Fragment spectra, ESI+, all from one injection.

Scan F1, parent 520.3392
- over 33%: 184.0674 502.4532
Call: Best ion formula, uncertain: C26H51NO7P+. Much of the strong signal is not assigned to this ion. The spectrum may be mixed. It comes off at 81.4 min. CE 35.

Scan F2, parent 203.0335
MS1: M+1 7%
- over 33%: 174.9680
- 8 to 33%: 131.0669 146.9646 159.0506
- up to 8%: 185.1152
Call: Reads as inorganic or metal-containing ion. This scan alone may not settle the call. It comes off at 82.6 min. CE 35.

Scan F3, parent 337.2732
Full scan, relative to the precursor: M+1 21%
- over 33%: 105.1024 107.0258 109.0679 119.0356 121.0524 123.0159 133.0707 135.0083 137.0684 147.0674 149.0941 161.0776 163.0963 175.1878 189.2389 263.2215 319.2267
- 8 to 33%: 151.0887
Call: Best ion formula, uncertain: C21H37O3+. This scan alone may not settle the call. Much of the strong signal is not assigned to this ion. It comes off at 84.3 min. CE 35.

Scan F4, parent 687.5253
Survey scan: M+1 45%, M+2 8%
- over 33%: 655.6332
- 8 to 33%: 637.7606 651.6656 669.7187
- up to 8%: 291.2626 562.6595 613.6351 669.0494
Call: Reads as inorganic or metal-containing ion. It comes off at 82.8 min. CE 35.

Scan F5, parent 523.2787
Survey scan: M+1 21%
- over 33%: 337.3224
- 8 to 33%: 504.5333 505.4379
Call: Candidate ion formulas, none certain: C22H43N4O8S+, score 0.17. It comes off at 84.0 min. CE 35.

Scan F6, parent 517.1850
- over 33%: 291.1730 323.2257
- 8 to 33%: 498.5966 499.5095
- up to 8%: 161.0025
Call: Not annotated. The spectrum may be mixed. It comes off at 81.9 min. CE 35.

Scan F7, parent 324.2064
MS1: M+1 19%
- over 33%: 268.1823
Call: Best ion formula, uncertain: C20H26N3O+. It comes off at 80.3 min. CE 35.
Assigned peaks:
  m/z 268.1823 C19H24O+•

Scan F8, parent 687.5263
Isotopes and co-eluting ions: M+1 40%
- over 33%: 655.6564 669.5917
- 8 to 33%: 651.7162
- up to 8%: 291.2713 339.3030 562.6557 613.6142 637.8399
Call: Reads as inorganic or metal-containing ion. It comes off at 82.7 min. CE 35.

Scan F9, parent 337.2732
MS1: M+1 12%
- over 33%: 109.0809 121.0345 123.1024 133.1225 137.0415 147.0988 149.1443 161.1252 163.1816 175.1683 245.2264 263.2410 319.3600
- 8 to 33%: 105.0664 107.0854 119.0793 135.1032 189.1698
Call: Best ion formula, uncertain: C21H37O3+. Much of the strong signal is not assigned to this ion. It comes off at 84.2 min. CE 35.

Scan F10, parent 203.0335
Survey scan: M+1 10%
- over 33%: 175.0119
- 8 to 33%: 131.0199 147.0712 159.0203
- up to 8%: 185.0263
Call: Reads as inorganic or metal-containing ion. This scan alone may not settle the call. It comes off at 82.6 min. CE 35.

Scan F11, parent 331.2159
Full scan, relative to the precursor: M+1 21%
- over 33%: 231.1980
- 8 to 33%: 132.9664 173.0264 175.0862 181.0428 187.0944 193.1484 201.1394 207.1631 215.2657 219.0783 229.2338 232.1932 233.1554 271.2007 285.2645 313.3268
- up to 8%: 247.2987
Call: Candidate ion formulas, none certain: C23H27N2+, score 0.09. It comes off at 83.7 min. CE 35.

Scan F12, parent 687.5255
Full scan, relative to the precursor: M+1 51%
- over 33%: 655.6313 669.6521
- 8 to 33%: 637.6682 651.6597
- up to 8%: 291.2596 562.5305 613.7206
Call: Reads as inorganic or metal-containing ion. It comes off at 82.8 min. CE 35.

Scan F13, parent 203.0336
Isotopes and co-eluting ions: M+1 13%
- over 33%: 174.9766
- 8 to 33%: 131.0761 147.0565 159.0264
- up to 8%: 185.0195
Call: Reads as inorganic or metal-containing ion. This scan alone may not settle the call. It comes off at 82.5 min. CE 35.

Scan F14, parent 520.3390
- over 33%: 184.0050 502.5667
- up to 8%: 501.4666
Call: Best ion formula, uncertain: C26H51NO7P+. This scan alone may not settle the call. Much of the strong signal is not assigned to this ion. The spectrum may be mixed. It comes off at 81.4 min. CE 35.

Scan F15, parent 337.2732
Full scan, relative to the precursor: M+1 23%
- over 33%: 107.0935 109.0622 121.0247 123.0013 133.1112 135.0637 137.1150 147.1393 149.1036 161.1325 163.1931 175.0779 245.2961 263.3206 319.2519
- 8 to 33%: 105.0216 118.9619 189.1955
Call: Best ion formula, uncertain: C21H37O3+. Much of the strong signal is not assigned to this ion. It comes off at 84.2 min. CE 35.

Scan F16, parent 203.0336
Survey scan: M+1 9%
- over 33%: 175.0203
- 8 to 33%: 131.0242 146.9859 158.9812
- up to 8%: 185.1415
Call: Best ion formula, uncertain: C11H7O4+. This scan alone may not settle the call. Much of the strong signal is not assigned to this ion. It comes off at 82.5 min. CE 35.

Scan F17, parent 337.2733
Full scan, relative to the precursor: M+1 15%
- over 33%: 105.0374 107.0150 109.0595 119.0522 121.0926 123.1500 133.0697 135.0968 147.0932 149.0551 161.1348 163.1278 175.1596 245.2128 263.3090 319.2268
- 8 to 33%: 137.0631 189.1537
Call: Best ion formula, uncertain: C21H37O3+. This scan alone may not settle the call. Much of the strong signal is not assigned to this ion. It comes off at 84.1 min. CE 35.

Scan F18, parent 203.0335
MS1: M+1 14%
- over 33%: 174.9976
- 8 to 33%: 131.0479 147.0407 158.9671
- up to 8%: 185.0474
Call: Best ion formula, uncertain: C11H7O4+. This scan alone may not settle the call. Much of the strong signal is not assigned to this ion. It comes off at 82.5 min. CE 35.

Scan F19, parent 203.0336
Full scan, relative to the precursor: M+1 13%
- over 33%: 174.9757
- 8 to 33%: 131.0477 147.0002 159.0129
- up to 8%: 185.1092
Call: Best ion formula, uncertain: C11H7O4+. This scan alone may not settle the call. Much of the strong signal is not assigned to this ion. It comes off at 82.5 min. CE 35.

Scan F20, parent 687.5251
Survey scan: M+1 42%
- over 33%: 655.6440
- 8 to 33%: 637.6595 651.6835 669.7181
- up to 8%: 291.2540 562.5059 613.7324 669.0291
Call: Reads as inorganic or metal-containing ion. It comes off at 82.8 min. CE 35.

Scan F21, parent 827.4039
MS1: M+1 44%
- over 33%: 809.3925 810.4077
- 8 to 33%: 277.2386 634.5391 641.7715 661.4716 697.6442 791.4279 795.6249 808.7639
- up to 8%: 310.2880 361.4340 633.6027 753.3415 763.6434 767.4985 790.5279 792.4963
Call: Precursor loses H2O to 809.3925, HCl to 791.4279. It comes off at 80.5 min. CE 35.

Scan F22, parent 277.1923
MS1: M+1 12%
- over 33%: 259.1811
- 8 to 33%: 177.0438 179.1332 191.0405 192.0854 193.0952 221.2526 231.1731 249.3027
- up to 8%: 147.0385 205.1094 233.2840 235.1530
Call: Candidate ion formulas, none certain: C14H30O3P+, score 0.41. Precursor loses H2O to 259.1811. It comes off at 80.8 min. CE 35.

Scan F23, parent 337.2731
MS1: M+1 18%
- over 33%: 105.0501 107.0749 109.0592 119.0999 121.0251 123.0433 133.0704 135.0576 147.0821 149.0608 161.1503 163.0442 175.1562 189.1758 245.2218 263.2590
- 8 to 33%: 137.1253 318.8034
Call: Best ion formula, uncertain: C21H37O3+. This scan alone may not settle the call. Much of the strong signal is not assigned to this ion. It comes off at 84.2 min. CE 35.

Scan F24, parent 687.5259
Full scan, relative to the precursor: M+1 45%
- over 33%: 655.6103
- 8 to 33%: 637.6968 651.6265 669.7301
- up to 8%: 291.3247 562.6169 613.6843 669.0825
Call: Reads as inorganic or metal-containing ion. It comes off at 82.7 min. CE 35.

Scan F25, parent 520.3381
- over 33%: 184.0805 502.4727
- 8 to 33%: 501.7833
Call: Best ion formula, uncertain: C26H51NO7P+. This scan alone may not settle the call. The spectrum may be mixed. It comes off at 81.3 min. CE 35.

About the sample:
Listed for the study as a whole: Petroselinum crispum, blank sample
Mass spectrometer: LTQ-FT (Thermo Fisher Scientific)
Sample: organism: Petroselinum crispum; cultivar: Paramount; tissue: root; treatment: cultivation shelf grown, 15N labeled
Study: LC-MS analysis of parsley
